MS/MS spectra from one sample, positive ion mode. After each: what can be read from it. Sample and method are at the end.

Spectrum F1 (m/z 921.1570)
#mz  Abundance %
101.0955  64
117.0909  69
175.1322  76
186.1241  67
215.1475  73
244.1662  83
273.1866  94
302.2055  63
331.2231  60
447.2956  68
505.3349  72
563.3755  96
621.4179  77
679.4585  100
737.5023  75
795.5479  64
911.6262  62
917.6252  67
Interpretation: By mass alone: 117.0909 C6H13O2+. No formula scored well. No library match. Retention 9.2 min.

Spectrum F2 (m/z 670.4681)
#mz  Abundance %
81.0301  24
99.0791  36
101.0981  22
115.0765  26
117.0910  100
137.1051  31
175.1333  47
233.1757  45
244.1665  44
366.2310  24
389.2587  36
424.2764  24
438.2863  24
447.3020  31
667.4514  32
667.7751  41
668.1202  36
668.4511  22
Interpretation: By mass alone: 117.0910 C6H13O2+. No formula scored well. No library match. Retention 9.2 min.

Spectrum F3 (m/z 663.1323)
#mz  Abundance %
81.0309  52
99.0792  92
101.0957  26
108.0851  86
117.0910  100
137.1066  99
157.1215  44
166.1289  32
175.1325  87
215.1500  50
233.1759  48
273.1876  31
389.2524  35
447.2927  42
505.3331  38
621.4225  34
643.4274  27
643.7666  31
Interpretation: By mass alone: 137.1066 C8H13N2+, 117.0910 C6H13O2+. No formula scored well. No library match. Retention 9.2 min.

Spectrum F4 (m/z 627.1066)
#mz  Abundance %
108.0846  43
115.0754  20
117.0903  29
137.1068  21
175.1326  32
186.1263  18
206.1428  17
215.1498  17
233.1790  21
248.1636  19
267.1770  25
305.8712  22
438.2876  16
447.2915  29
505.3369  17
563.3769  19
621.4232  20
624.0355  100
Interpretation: By mass alone: 137.1068 C8H13N2+, 115.0754 C6H11O2+. No formula scored well. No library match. Retention 9.2 min.

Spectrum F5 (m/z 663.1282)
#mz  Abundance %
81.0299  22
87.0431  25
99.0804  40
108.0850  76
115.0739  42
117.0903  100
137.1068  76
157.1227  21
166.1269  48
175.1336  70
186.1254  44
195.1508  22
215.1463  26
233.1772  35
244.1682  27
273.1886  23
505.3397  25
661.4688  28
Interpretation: By mass alone: 157.1227 C9H17O2+, 137.1068 C8H13N2+, 99.0804 C6H11O+. No formula scored well. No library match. Retention 9.2 min.

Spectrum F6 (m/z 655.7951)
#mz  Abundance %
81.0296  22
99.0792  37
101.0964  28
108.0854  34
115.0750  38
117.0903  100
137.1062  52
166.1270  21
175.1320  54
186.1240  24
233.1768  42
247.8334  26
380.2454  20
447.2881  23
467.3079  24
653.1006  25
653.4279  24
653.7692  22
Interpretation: By mass alone: 101.0964 C6H13O+. No formula scored well. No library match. Retention 9.2 min.

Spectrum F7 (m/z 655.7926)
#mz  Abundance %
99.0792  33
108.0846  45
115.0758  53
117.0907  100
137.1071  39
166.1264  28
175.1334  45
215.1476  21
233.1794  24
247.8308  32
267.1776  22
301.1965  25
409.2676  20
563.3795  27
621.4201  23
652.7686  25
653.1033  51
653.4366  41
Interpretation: By mass alone: 137.1071 C8H13N2+, 115.0758 C6H11O2+. No formula scored well. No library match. Retention 9.2 min.

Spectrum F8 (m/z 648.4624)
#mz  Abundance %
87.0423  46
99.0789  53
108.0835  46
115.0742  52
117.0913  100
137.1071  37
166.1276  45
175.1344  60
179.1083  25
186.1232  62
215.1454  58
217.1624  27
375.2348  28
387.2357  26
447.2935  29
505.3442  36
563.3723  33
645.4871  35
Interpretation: By mass alone: 137.1071 C8H13N2+, 117.0913 C6H13O2+. No formula scored well. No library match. Retention 9.2 min.

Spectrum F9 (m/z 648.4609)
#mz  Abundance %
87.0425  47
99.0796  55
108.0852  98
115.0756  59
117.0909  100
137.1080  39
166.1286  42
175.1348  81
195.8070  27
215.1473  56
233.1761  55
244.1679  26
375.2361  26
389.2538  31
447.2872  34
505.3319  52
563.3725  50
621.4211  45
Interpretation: By mass alone: 137.1080 C8H13N2+, 117.0909 C6H13O2+, 115.0756 C6H11O2+. No formula scored well. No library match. Retention 9.3 min.

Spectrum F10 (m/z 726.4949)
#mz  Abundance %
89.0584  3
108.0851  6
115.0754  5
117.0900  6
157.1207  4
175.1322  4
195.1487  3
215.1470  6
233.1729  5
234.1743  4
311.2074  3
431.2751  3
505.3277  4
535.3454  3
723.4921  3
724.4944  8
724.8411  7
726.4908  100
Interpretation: By mass alone: 115.0754 C6H11O2+. No formula scored well. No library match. Retention 9.3 min.

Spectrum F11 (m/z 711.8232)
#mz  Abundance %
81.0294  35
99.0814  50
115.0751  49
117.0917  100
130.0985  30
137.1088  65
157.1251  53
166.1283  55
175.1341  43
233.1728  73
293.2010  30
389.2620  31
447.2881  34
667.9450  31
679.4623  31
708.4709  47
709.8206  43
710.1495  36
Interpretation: By mass alone: 117.0917 C6H13O2+, 115.0751 C6H11O2+. No formula scored well. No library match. Retention 9.3 min.

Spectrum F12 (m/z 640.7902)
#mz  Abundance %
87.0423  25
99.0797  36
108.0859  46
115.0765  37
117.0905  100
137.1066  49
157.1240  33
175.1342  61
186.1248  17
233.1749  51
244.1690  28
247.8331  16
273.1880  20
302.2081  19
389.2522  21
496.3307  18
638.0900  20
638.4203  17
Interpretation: By mass alone: 137.1066 C8H13N2+. No formula scored well. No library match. Retention 9.3 min.

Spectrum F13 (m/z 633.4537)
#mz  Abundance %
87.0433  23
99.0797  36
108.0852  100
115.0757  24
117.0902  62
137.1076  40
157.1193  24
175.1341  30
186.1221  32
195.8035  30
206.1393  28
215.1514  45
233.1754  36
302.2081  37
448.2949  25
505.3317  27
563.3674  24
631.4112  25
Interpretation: By mass alone: 137.1076 C8H13N2+, 115.0757 C6H11O2+, 87.0433 C4H7O2+. No formula scored well. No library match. Retention 9.3 min.

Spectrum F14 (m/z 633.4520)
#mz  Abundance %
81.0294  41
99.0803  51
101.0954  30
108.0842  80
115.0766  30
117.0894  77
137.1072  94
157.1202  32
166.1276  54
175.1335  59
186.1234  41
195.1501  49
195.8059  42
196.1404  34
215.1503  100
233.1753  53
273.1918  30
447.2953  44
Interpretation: By mass alone: 137.1072 C8H13N2+, 99.0803 C6H11O+. No formula scored well. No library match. Retention 9.3 min.

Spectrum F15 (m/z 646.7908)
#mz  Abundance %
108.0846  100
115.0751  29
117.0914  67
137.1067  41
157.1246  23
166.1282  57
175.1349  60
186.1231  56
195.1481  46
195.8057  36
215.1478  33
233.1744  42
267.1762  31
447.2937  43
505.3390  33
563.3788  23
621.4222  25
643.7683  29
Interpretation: By mass alone: 137.1067 C8H13N2+, 117.0914 C6H13O2+. No formula scored well. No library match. Retention 9.3 min.

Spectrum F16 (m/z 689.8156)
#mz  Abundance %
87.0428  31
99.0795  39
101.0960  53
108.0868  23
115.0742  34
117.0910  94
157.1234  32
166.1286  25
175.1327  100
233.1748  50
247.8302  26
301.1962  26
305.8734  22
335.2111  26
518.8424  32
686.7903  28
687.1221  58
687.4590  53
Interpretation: By mass alone: 117.0910 C6H13O2+, 101.0960 C6H13O+. No formula scored well. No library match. Retention 9.3 min.

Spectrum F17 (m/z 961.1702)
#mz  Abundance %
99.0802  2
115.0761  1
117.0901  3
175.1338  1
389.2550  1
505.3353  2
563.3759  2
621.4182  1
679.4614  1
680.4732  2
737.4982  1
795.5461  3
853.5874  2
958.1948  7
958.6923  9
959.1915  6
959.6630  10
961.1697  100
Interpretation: By mass alone: 99.0802 C6H11O+. No formula scored well. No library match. Retention 9.4 min.

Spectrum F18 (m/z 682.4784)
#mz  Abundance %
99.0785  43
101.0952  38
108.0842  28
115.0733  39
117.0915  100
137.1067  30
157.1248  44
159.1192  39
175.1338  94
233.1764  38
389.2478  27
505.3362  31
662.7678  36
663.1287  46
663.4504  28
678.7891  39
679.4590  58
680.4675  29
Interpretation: By mass alone: 137.1067 C8H13N2+, 117.0915 C6H13O2+. No formula scored well. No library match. Retention 9.4 min.

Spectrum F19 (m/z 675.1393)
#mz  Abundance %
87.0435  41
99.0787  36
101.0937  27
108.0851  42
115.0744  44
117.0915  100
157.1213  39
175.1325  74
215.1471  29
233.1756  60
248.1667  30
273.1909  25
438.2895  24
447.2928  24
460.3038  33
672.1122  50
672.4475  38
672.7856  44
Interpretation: By mass alone: 117.0915 C6H13O2+, 87.0435 C4H7O2+. No formula scored well. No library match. Retention 9.4 min.

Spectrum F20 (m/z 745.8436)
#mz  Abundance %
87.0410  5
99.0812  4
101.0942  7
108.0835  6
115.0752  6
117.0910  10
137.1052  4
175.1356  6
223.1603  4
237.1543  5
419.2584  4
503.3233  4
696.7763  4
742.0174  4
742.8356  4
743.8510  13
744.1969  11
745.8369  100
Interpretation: By mass alone: 117.0910 C6H13O2+, 115.0752 C6H11O2+. No formula scored well. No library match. Retention 9.4 min.

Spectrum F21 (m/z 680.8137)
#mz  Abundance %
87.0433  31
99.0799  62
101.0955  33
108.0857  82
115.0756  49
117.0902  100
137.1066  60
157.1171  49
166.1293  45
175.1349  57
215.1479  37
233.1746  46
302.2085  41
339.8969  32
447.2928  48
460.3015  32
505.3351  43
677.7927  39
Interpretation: By mass alone: 137.1066 C8H13N2+, 115.0756 C6H11O2+, 87.0433 C4H7O2+. No formula scored well. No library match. Retention 9.4 min.

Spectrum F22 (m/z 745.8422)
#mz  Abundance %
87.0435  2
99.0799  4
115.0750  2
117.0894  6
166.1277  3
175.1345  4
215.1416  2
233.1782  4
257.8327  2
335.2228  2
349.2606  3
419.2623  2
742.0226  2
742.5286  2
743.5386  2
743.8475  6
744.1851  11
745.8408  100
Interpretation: By mass alone: 87.0435 C4H7O2+. No formula scored well. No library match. Retention 9.5 min.

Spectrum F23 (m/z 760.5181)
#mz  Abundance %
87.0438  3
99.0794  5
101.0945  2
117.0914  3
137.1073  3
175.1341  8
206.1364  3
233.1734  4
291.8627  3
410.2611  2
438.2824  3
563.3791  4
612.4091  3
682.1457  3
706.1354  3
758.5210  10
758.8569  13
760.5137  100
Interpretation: By mass alone: 137.1073 C8H13N2+, 117.0914 C6H13O2+, 87.0438 C4H7O2+. No formula scored well. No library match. Retention 9.5 min.

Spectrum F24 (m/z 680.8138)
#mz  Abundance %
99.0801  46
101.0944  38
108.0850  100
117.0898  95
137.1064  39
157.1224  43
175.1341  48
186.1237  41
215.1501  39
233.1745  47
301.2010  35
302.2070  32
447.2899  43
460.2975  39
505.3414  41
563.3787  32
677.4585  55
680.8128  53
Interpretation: By mass alone: 157.1224 C9H17O2+. No formula scored well. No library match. Retention 9.5 min.

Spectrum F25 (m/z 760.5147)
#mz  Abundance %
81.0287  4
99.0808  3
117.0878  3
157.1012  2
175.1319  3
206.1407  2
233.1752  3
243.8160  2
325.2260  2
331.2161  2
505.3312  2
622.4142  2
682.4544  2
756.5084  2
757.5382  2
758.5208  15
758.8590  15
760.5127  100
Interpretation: By mass alone: 157.1012 C12H13+, 99.0808 C6H11O+. No formula scored well. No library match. Retention 9.5 min.
